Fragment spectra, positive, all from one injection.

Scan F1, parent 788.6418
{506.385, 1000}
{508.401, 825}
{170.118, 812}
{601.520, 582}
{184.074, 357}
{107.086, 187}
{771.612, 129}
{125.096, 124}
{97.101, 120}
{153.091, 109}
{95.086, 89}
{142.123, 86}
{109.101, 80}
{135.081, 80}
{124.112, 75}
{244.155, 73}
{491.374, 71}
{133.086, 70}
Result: Losses from the precursor: NH3 to 771.612. Fragments with one fitting formula: 170.118 C9H16NO2+, 142.123 C8H16NO+, 135.081 C9H11O+, 133.086 C6H13O3+, 125.096 C8H13O+, 124.112 C8H14N+, 109.101 C8H13+, 107.086 C8H11+, 97.101 C7H13+, 95.086 C7H11+. Observed at 8.1 min. Energy setting: 35.

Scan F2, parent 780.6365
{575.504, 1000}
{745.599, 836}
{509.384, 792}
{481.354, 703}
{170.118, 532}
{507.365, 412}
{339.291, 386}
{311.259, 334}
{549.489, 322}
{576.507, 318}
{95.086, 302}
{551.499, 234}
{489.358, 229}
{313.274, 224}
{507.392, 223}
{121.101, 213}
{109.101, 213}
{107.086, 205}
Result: Losses from the precursor: H2O + NH3 to 745.599. Fragments with one fitting formula: 170.118 C9H16NO2+, 109.101 C8H13+, 107.086 C8H11+, 95.086 C7H11+. Observed at 8.1 min. Energy setting: 35.

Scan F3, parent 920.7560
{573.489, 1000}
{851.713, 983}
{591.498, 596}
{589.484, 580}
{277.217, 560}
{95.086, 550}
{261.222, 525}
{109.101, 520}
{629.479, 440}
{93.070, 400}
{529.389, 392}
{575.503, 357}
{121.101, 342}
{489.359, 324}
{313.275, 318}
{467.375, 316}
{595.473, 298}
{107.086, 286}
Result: Best ion formula, uncertain: C55H102NO9+. Observed at 8.1 min. Energy setting: 35.
Peaks: m/z 93.070 C7H9+; m/z 95.086 C7H11+; m/z 107.086 C8H11+; m/z 109.101 C8H13+; m/z 261.222 C18H29O+; m/z 277.217 C18H29O2+; m/z 313.275 C19H37O3+; m/z 467.375 C28H51O5+; m/z 489.359 C30H49O5+; m/z 573.489 C37H65O4+; m/z 575.503 C37H67O4+; m/z 589.484 C37H65O5+; m/z 591.498 C37H67O5+

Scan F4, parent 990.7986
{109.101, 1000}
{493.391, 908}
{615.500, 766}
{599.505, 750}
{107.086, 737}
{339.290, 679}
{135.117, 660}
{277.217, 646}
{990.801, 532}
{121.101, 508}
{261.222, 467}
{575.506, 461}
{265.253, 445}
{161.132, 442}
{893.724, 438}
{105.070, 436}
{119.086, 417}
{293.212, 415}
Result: Fragments with one fitting formula: 161.132 C12H17+, 119.086 C9H11+, 109.101 C8H13+, 107.086 C8H11+, 105.070 C8H9+. Observed at 8.1 min. Energy setting: 35.

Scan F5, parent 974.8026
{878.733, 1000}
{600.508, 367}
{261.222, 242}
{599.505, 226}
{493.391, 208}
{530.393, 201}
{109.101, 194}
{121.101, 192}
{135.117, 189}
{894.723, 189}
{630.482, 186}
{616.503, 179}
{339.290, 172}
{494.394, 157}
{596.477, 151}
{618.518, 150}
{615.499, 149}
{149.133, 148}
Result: Fragments with one fitting formula: 149.133 C11H17+, 109.101 C8H13+. Observed at 8.2 min. Energy setting: 35.

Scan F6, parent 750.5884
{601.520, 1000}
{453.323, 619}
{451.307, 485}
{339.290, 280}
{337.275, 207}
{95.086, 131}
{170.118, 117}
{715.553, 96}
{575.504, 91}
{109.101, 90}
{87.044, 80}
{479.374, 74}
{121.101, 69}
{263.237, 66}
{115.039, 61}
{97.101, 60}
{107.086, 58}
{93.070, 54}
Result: Best ion formula, uncertain: C44H80NO8+. Observed at 8.2 min. Energy setting: 35.
Peaks: m/z 87.044 C4H7O2+; m/z 93.070 C7H9+; m/z 95.086 C7H11+; m/z 97.101 C7H13+; m/z 107.086 C8H11+; m/z 109.101 C8H13+; m/z 115.039 C5H7O3+; m/z 170.118 C9H16NO2+; m/z 263.237 C18H31O+; m/z 337.275 C21H37O3+; m/z 339.290 C21H39O3+; m/z 451.307 C26H43O6+; m/z 453.323 C26H45O6+; m/z 479.374 C29H51O5+; m/z 575.504 C37H67O4+; m/z 601.520 C39H69O4+; m/z 715.553 C44H75O7+

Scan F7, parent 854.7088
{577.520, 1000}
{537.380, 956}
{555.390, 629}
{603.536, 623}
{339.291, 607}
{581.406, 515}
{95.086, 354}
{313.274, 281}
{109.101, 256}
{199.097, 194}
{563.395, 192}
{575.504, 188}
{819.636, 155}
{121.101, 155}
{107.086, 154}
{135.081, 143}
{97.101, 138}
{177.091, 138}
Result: Fragments with one fitting formula: 135.081 C9H11O+, 109.101 C8H13+, 107.086 C8H11+, 97.101 C7H13+, 95.086 C7H11+. The spectrum may be mixed. Observed at 8.2 min. Energy setting: 35.

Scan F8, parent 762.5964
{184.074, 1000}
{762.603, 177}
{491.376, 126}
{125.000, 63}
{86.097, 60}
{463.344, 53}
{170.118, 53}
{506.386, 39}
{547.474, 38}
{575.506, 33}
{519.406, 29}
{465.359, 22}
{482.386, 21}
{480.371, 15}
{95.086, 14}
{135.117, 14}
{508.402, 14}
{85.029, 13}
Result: Tentatively the lipid PC 34:1 (C42H82NO8P, [M+H]+). What was isolated is the M+2 isotope of that ion. The spectrum may be mixed. Observed at 8.2 min. Energy setting: 35.

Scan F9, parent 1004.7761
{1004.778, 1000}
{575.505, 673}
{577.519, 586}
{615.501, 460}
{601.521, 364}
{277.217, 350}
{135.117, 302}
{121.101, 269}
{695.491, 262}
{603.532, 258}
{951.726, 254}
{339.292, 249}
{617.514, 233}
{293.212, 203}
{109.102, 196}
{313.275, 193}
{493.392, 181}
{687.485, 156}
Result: Fragments with one fitting formula: 109.102 C8H13+. Observed at 8.2 min. Energy setting: 35.

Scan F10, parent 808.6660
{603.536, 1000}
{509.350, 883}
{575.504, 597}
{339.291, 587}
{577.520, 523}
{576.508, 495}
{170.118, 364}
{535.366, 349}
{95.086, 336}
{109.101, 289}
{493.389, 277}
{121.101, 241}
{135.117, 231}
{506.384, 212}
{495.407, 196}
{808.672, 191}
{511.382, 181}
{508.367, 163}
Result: Best ion formula, uncertain: C48H90NO8+. This scan alone may not settle the call. Observed at 8.2 min. Energy setting: 35.
Peaks: m/z 95.086 C7H11+; m/z 109.101 C8H13+; m/z 170.118 C9H16NO2+; m/z 339.291 C21H39O3+; m/z 493.389 C30H53O5+; m/z 495.407 C30H55O5+; m/z 506.384 C30H52NO5+; m/z 509.350 C29H49O7+; m/z 575.504 C37H67O4+; m/z 577.520 C37H69O4+; m/z 603.536 C39H71O4+; m/z 808.672 C48H90NO8+ precursor

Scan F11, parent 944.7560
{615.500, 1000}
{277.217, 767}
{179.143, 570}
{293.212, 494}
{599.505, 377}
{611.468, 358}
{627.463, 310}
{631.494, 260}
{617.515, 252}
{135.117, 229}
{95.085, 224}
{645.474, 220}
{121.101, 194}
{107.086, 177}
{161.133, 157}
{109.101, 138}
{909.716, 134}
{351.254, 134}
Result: Best ion formula, uncertain: C57H102NO9+. Observed at 8.2 min. Energy setting: 35.
Peaks: m/z 95.085 C7H11+; m/z 107.086 C8H11+; m/z 109.101 C8H13+; m/z 161.133 C12H17+; m/z 179.143 C12H19O+; m/z 277.217 C18H29O2+; m/z 293.212 C18H29O3+; m/z 351.254 C21H35O4+; m/z 599.505 C39H67O4+; m/z 611.468 C39H63O5+; m/z 615.500 C39H67O5+; m/z 617.515 C39H69O5+; m/z 627.463 C39H63O6+; m/z 631.494 C39H67O6+; m/z 645.474 C39H65O7+; m/z 909.716 C57H97O8+

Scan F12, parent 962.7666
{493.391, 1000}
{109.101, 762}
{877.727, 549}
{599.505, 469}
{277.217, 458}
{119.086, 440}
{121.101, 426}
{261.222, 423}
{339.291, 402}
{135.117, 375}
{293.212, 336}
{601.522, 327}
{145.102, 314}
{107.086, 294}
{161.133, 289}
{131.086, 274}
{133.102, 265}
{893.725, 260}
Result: Fragments with one fitting formula: 161.133 C12H17+, 145.102 C11H13+, 133.102 C10H13+, 131.086 C10H11+, 119.086 C9H11+, 109.101 C8H13+, 107.086 C8H11+. Observed at 8.2 min. Energy setting: 35.

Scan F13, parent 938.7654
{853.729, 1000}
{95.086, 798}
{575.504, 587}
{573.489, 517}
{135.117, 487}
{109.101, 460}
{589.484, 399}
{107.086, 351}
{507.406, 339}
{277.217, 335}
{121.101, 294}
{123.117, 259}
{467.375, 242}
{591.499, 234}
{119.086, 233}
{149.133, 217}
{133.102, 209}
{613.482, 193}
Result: Fragments with one fitting formula: 149.133 C11H17+, 133.102 C10H13+, 123.117 C9H15+, 119.086 C9H11+, 109.101 C8H13+, 107.086 C8H11+, 95.086 C7H11+. Observed at 8.2 min. Energy setting: 35.

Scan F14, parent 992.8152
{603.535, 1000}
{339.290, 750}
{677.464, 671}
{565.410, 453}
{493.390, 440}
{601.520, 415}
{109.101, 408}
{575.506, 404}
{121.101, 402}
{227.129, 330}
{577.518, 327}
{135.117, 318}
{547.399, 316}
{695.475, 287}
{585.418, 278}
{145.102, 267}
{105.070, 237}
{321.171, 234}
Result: Fragments with one fitting formula: 145.102 C11H13+, 109.101 C8H13+, 105.070 C8H9+. Observed at 8.2 min. Energy setting: 35.

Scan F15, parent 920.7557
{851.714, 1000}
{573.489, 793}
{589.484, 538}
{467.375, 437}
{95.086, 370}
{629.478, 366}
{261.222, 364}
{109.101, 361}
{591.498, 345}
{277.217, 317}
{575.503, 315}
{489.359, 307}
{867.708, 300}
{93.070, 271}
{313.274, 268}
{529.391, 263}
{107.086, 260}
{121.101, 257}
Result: Best ion formula, uncertain: C55H102NO9+. Observed at 8.2 min. Energy setting: 35.
Peaks: m/z 93.070 C7H9+; m/z 95.086 C7H11+; m/z 107.086 C8H11+; m/z 109.101 C8H13+; m/z 261.222 C18H29O+; m/z 277.217 C18H29O2+; m/z 313.274 C19H37O3+; m/z 467.375 C28H51O5+; m/z 489.359 C30H49O5+; m/z 573.489 C37H65O4+; m/z 575.503 C37H67O4+; m/z 589.484 C37H65O5+; m/z 591.498 C37H67O5+; m/z 867.708 C55H95O7+

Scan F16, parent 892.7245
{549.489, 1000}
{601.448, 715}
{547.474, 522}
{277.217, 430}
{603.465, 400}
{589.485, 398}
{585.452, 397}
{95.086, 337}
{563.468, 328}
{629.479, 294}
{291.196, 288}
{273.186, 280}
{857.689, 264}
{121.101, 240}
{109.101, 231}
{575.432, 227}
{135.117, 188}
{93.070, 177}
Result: Losses from the precursor: H2O + NH3 to 857.689. Fragments with one fitting formula: 109.101 C8H13+, 95.086 C7H11+, 93.070 C7H9+. Observed at 8.2 min. Energy setting: 35.

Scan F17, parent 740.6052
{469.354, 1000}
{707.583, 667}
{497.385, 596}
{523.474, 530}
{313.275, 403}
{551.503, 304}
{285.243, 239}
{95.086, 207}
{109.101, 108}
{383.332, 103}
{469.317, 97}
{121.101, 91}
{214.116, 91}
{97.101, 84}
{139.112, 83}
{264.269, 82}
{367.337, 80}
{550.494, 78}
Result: Best ion formula, uncertain: C43H82NO8+. Observed at 8.2 min. Energy setting: 35.
Peaks: m/z 95.086 C7H11+; m/z 97.101 C7H13+; m/z 109.101 C8H13+; m/z 139.112 C9H15O+; m/z 264.269 C18H34N+; m/z 285.243 C17H33O3+; m/z 313.275 C19H37O3+; m/z 367.337 C27H43+; m/z 383.332 C27H43O+; m/z 469.317 C26H45O7+; m/z 469.354 C27H49O6+; m/z 497.385 C29H53O6+; m/z 523.474 C33H63O4+; m/z 551.503 C35H67O4+

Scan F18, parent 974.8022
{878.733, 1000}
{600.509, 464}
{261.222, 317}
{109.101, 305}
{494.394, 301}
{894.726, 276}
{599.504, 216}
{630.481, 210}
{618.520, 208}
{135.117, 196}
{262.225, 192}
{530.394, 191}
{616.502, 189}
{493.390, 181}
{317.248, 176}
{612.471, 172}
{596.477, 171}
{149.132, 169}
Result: Fragments with one fitting formula: 149.132 C11H17+, 109.101 C8H13+. Observed at 8.2 min. Energy setting: 35.

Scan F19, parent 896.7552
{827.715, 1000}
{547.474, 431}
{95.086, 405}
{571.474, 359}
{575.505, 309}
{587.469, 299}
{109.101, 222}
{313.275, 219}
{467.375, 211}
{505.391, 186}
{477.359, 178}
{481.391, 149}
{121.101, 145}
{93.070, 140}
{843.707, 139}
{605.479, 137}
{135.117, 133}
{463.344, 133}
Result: Fragments with one fitting formula: 109.101 C8H13+, 95.086 C7H11+, 93.070 C7H9+. Observed at 8.2 min. Energy setting: 35.

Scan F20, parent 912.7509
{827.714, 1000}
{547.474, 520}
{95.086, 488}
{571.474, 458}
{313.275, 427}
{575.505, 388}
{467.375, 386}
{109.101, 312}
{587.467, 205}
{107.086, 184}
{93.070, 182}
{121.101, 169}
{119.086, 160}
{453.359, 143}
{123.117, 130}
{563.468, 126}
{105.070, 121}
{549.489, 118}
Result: Fragments with one fitting formula: 123.117 C9H15+, 119.086 C9H11+, 109.101 C8H13+, 107.086 C8H11+, 105.070 C8H9+, 95.086 C7H11+, 93.070 C7H9+. Observed at 8.2 min. Energy setting: 35.

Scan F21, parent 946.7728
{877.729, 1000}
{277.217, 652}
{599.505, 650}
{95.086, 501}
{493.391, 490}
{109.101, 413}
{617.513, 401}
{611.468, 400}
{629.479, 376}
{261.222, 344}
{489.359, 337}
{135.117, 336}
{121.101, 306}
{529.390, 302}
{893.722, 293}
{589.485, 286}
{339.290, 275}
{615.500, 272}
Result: Best ion formula, uncertain: C57H104NO9+. Observed at 8.2 min. Energy setting: 35.
Peaks: m/z 95.086 C7H11+; m/z 109.101 C8H13+; m/z 261.222 C18H29O+; m/z 277.217 C18H29O2+; m/z 339.290 C21H39O3+; m/z 489.359 C30H49O5+; m/z 493.391 C30H53O5+; m/z 529.390 C33H53O5+; m/z 589.485 C37H65O5+; m/z 599.505 C39H67O4+; m/z 615.500 C39H67O5+; m/z 617.513 C39H69O5+; m/z 629.479 C39H65O6+; m/z 893.722 C57H97O7+

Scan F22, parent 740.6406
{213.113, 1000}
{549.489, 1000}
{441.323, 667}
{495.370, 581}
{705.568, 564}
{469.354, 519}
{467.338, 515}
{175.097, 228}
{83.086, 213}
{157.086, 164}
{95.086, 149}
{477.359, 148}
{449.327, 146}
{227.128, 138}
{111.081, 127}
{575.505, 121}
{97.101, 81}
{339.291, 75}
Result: Fragments with one fitting formula: 157.086 C8H13O3+, 111.081 C7H11O+, 97.101 C7H13+, 95.086 C7H11+, 83.086 C6H11+. The spectrum may be mixed. Observed at 8.2 min. Energy setting: 35.

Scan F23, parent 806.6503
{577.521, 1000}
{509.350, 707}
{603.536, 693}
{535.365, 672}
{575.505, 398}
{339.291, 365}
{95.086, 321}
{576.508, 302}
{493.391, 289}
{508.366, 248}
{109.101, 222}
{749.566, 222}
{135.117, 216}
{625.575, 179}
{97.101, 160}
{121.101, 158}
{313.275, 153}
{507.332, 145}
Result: Best ion formula, uncertain: C48H88NO8+. Observed at 8.2 min. Energy setting: 35.
Peaks: m/z 95.086 C7H11+; m/z 97.101 C7H13+; m/z 109.101 C8H13+; m/z 313.275 C19H37O3+; m/z 339.291 C21H39O3+; m/z 493.391 C30H53O5+; m/z 507.332 C29H47O7+; m/z 535.365 C31H51O7+; m/z 575.505 C37H67O4+; m/z 577.521 C37H69O4+; m/z 603.536 C39H71O4+; m/z 625.575 C39H77O5+

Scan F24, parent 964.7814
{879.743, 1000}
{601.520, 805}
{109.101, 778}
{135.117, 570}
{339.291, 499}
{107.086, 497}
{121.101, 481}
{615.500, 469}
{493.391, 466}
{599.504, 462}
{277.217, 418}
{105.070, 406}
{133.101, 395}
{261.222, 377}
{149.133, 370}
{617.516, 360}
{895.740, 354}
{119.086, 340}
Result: Fragments with one fitting formula: 149.133 C11H17+, 133.101 C10H13+, 119.086 C9H11+, 109.101 C8H13+, 107.086 C8H11+, 105.070 C8H9+. Observed at 8.2 min. Energy setting: 35.

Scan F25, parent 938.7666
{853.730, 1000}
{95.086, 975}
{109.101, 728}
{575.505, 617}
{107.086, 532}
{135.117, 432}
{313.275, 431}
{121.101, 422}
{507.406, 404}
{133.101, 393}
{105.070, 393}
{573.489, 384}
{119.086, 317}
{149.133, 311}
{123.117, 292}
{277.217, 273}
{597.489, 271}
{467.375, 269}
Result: Fragments with one fitting formula: 149.133 C11H17+, 133.101 C10H13+, 123.117 C9H15+, 119.086 C9H11+, 109.101 C8H13+, 107.086 C8H11+, 105.070 C8H9+, 95.086 C7H11+. Observed at 8.2 min. Energy setting: 35.

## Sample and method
Source: Homo sapiens
Mass spectrometer: Obitrap ID-X Tribrid
Material: tibial bone
Decomposition stage: Fresh
Clinical group: deceased body donor
Time: 2-10 days (fresh, pre-placement)
Method: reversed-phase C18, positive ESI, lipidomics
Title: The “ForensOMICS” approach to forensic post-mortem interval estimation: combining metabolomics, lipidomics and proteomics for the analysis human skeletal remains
